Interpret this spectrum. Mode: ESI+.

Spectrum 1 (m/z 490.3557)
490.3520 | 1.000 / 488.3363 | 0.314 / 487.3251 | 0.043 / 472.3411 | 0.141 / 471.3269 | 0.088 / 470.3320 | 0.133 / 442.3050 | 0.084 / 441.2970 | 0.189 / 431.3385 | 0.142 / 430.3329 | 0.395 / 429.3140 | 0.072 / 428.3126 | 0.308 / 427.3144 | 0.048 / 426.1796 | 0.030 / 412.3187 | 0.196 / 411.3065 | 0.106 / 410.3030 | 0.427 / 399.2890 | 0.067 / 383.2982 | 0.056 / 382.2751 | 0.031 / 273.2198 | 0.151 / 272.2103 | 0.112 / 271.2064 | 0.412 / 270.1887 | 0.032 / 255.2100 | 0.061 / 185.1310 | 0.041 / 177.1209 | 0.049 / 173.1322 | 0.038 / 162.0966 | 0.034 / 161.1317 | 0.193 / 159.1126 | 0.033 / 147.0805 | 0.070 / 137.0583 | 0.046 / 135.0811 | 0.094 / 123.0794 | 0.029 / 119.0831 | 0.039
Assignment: Tentative composition C29H48NO5+. A better scan would help confirm this. Estimated probability 0.84. It comes off at 4.2 min.
Assigned peaks: 135.0811 = C9H11O+ | 147.0805 = C10H11O+ | 161.1317 = C12H17+ | 173.1322 = C13H17+ | 255.2100 = C19H27+ | 271.2064 = C19H27O+ | 399.2890 = C26H39O3+ loss of C3H9NO2 | 410.3030 = C24H42O5+• | 430.3329 = C27H44NO3+ loss of C2H4O2 | 472.3411 = C29H46NO4+ loss of H2O | 490.3520 = C29H48NO5+ precursor

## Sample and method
Source: Homo sapiens
Mass spectrometer: maXis impact HD
Method: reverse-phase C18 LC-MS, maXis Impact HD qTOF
Extract: 90% ethanol-water
Material: stool (fecal swab)
Project: American Gut Phase 1 - Metabolomics
MassIVE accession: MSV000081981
